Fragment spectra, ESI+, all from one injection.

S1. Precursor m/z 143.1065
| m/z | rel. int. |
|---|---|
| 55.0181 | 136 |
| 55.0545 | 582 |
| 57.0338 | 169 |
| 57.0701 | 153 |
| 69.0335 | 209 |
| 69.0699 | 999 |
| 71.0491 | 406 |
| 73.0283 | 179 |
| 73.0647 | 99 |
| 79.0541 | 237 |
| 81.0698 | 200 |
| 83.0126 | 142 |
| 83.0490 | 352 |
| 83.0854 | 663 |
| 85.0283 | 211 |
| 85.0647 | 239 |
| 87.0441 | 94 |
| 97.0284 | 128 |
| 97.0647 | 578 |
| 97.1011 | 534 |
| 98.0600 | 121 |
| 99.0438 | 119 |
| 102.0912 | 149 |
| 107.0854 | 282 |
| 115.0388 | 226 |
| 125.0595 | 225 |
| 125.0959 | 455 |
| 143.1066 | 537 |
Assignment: Ion C8H15O2+, likely [M+H]+ of C8H14O2; structure open. It comes off at 0.1 min.
Peak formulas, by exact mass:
m/z 55.0181 C3H3O+ (loss of C5H12O)
m/z 55.0545 C4H7+ (loss of C4H8O2)
m/z 57.0338 C3H5O+ (loss of C5H10O)
m/z 57.0701 C4H9+ (loss of C4H6O2)
m/z 69.0335 C4H5O+ (loss of C4H10O)
m/z 69.0699 C5H9+ (loss of C3H6O2)
m/z 71.0491 C4H7O+ (loss of C4H8O)
m/z 73.0283 C3H5O2+ (loss of C5H10)
m/z 73.0647 C4H9O+ (loss of C4H6O)
m/z 79.0541 C6H7+ (loss of C2H8O2)
m/z 81.0698 C6H9+ (loss of C2H6O2)
m/z 83.0490 C5H7O+ (loss of C3H8O)
m/z 83.0854 C6H11+ (loss of C2H4O2)
m/z 85.0283 C4H5O2+ (loss of C4H10)
m/z 85.0647 C5H9O+ (loss of C3H6O)
m/z 87.0441 C4H7O2+ (loss of C4H8)
m/z 97.0647 C6H9O+ (loss of C2H6O)
m/z 97.1011 C7H13+ (loss of CH2O2)
m/z 99.0438 C5H7O2+ (loss of C3H8)
m/z 107.0854 C8H11+ (loss of 2 H2O)
m/z 125.0959 C8H13O+ (loss of H2O)
m/z 143.1066 C8H15O2+ precursor

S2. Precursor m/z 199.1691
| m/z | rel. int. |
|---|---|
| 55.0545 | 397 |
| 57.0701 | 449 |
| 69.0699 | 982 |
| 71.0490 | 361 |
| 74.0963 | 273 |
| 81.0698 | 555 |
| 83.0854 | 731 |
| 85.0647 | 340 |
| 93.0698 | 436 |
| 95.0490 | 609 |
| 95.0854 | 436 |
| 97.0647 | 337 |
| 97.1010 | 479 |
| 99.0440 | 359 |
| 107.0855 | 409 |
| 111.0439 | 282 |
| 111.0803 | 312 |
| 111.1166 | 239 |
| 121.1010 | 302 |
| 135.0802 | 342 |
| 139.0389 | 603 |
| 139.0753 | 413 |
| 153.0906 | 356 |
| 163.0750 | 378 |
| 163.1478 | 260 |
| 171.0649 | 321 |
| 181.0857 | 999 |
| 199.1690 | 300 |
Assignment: Ion C12H23O2+, likely [M+H]+ of C12H22O2; structure open. It comes off at 0.1 min.
Candidates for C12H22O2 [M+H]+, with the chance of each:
5-Dodecanolide, CCCCCCCC1CCCC(=O)O1, p=14%
3Z-Decenyl acetate, CCCCCCC=CCCOC(C)=O, p=4%
something else, p=82%
Peak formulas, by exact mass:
m/z 55.0545 C4H7+
m/z 57.0701 C4H9+
m/z 69.0699 C5H9+
m/z 71.0490 C4H7O+
m/z 81.0698 C6H9+
m/z 83.0854 C6H11+
m/z 85.0647 C5H9O+
m/z 93.0698 C7H9+
m/z 95.0490 C6H7O+
m/z 95.0854 C7H11+
m/z 97.0647 C6H9O+
m/z 97.1010 C7H13+
m/z 99.0440 C5H7O2+
m/z 107.0855 C8H11+ (loss of C4H12O2)
m/z 111.0803 C7H11O+ (loss of C5H12O)
m/z 111.1166 C8H15+ (loss of C4H8O2)
m/z 121.1010 C9H13+ (loss of C3H10O2)
m/z 163.1478 C12H19+ (loss of 2 H2O)
m/z 199.1690 C12H23O2+ precursor

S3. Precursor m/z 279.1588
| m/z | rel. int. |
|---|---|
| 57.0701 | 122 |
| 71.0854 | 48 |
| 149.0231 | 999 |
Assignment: Tentatively Dibutyl phthalate, CCCCOC(=O)c1ccccc1C(=O)OCCCC or a related isomer (C16H22O4, [M+H]+). Likely class: Benzene and substituted derivatives. It comes off at 0.1 min.
Candidates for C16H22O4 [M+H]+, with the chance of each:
Dibutyl phthalate, CCCCOC(=O)c1ccccc1C(=O)OCCCC, p=66%
Diisobutyl phthalate, CC(C)COC(=O)c1ccccc1C(=O)OCC(C)C, p=8%
something else, p=26%
Peak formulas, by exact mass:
m/z 57.0701 C4H9+
m/z 71.0854 C5H11+
m/z 149.0231 C8H5O3+

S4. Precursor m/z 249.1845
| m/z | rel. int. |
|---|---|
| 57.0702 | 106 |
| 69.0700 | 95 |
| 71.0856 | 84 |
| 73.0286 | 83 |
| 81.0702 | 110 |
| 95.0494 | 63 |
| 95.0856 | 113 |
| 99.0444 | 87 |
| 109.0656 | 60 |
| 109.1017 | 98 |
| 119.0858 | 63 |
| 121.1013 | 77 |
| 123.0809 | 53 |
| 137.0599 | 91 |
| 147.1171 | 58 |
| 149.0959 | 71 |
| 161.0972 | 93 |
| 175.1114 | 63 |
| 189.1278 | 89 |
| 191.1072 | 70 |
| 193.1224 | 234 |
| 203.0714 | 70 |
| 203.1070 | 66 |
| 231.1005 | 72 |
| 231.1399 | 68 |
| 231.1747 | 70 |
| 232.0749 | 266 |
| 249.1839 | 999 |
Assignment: Ion C16H25O2+, likely [M+H]+ of C16H24O2; structure open. It comes off at 0.2 min.
Peak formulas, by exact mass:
m/z 57.0702 C4H9+
m/z 69.0700 C5H9+
m/z 71.0856 C5H11+
m/z 73.0286 C3H5O2+
m/z 81.0702 C6H9+
m/z 95.0494 C6H7O+
m/z 95.0856 C7H11+
m/z 99.0444 C5H7O2+
m/z 109.1017 C8H13+
m/z 119.0858 C9H11+
m/z 121.1013 C9H13+
m/z 123.0809 C8H11O+
m/z 137.0599 C8H9O2+
m/z 147.1171 C11H15+
m/z 149.0959 C10H13O+
m/z 175.1114 C12H15O+ (loss of C4H10O)
m/z 189.1278 C13H17O+ (loss of C3H8O)
m/z 191.1072 C12H15O2+ (loss of C4H10)
m/z 193.1224 C12H17O2+ (loss of C4H8)
m/z 231.1747 C16H23O+ (loss of H2O)
m/z 249.1839 C16H25O2+ precursor

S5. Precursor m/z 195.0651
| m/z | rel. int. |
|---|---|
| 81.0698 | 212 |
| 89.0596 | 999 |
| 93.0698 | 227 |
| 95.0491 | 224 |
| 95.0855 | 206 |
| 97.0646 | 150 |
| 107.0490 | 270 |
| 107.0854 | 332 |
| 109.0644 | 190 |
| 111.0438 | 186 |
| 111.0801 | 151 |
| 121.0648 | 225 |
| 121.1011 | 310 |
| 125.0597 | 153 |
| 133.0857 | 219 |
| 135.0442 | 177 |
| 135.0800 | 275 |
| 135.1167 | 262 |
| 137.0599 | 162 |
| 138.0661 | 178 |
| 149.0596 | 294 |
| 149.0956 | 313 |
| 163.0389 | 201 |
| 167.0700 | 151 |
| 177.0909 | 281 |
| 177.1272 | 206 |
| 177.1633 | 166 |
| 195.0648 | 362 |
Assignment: The ion is C10H11O4+. It comes off at 0.2 min.
Peak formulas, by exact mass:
m/z 81.0698 C6H9+
m/z 93.0698 C7H9+
m/z 95.0491 C6H7O+
m/z 95.0855 C7H11+ (loss of C3O4)
m/z 97.0646 C6H9O+ (loss of C4H2O3)
m/z 107.0490 C7H7O+ (loss of C3H4O3)
m/z 107.0854 C8H11+ (loss of C2O4)
m/z 109.0644 C7H9O+ (loss of C3H2O3)
m/z 111.0438 C6H7O2+ (loss of C4H4O2)
m/z 111.0801 C7H11O+ (loss of C3O3)
m/z 121.0648 C8H9O+ (loss of C2H2O3)
m/z 125.0597 C7H9O2+ (loss of C3H2O2)
m/z 135.0442 C8H7O2+ (loss of C2H4O2)
m/z 137.0599 C8H9O2+ (loss of C2H2O2)
m/z 149.0596 C9H9O2+ (loss of CH2O2)
m/z 163.0389 C9H7O3+ (loss of CH4O)
m/z 167.0700 C9H11O3+ (loss of CO)
m/z 195.0648 C10H11O4+ precursor

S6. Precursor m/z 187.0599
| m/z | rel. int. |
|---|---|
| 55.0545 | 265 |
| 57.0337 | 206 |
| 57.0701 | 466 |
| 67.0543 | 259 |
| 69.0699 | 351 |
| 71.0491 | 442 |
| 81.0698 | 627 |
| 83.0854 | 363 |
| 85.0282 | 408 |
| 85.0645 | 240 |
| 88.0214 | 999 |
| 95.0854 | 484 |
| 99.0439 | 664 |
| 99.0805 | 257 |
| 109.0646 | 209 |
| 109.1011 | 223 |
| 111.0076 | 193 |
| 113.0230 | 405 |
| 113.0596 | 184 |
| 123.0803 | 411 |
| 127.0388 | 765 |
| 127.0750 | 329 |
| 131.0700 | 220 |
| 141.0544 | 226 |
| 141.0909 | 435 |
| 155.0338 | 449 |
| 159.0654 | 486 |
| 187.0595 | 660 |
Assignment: Ion C8H11O5+, likely [M+H]+ of C8H10O5; structure open. It comes off at 0.2 min.
Peak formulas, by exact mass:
m/z 55.0545 C4H7+
m/z 57.0337 C3H5O+
m/z 57.0701 C4H9+
m/z 67.0543 C5H7+
m/z 69.0699 C5H9+
m/z 71.0491 C4H7O+
m/z 81.0698 C6H9+
m/z 85.0282 C4H5O2+
m/z 85.0645 C5H9O+
m/z 99.0439 C5H7O2+ (loss of C3H4O3)
m/z 99.0805 C6H11O+ (loss of C2O4)
m/z 109.0646 C7H9O+ (loss of CH2O4)
m/z 111.0076 C5H3O3+ (loss of C3H8O2)
m/z 113.0230 C5H5O3+ (loss of C3H6O2)
m/z 113.0596 C6H9O2+ (loss of C2H2O3)
m/z 127.0388 C6H7O3+ (loss of C2H4O2)
m/z 131.0700 C6H11O3+ (loss of C2O2)
m/z 141.0544 C7H9O3+ (loss of CH2O2)
m/z 155.0338 C7H7O4+ (loss of CH4O)
m/z 159.0654 C7H11O4+ (loss of CO)
m/z 187.0595 C8H11O5+ precursor

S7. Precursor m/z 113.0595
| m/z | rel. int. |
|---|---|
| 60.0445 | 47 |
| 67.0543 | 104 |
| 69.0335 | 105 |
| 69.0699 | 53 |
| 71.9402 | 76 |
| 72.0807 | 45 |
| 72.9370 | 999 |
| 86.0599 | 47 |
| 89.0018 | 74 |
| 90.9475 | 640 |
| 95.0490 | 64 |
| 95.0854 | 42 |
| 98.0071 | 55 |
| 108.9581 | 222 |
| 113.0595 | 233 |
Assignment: The ion is C6H9O2+. A better scan would help confirm this. Much of the strong signal is not assigned to this ion. It comes off at 0.2 min.

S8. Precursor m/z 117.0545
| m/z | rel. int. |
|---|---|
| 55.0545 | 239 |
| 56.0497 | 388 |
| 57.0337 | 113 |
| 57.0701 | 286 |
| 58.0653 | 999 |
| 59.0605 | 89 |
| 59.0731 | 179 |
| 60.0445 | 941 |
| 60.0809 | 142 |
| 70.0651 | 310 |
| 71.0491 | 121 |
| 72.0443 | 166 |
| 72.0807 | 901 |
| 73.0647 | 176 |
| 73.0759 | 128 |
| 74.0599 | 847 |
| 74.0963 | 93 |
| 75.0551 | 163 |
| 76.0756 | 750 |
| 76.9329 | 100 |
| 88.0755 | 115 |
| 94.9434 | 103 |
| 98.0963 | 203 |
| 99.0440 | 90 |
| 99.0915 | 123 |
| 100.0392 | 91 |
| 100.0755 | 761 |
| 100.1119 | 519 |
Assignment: Losses from the precursor: CO2 to 73.0647, CH2O2 to 71.0491, C2H4O2 to 57.0337. Small ions: 99.0440 C5H7O2+, 75.0551 C2H7N2O+, 73.0647 C4H9O+, 72.0443 C3H6NO+, 71.0491 C4H7O+, 60.0445 C2H6NO+, 59.0605 C2H7N2+, 57.0701 C4H9+, 57.0337 C3H5O+, 56.0497 C3H6N+, 55.0545 C4H7+. It comes off at 0.2 min.

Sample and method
Source given for the study: built environment
Mass spectrometer: Q Exactive
Study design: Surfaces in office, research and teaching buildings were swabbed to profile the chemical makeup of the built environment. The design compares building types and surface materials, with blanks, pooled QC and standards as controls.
Method: C18 positive ESI Q Exactive Plus
Material: metal surface swab
Setting: office building
Surface location: garbage_can
Extract: 50% ethanol
Dataset: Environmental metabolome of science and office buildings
Tags: built environment
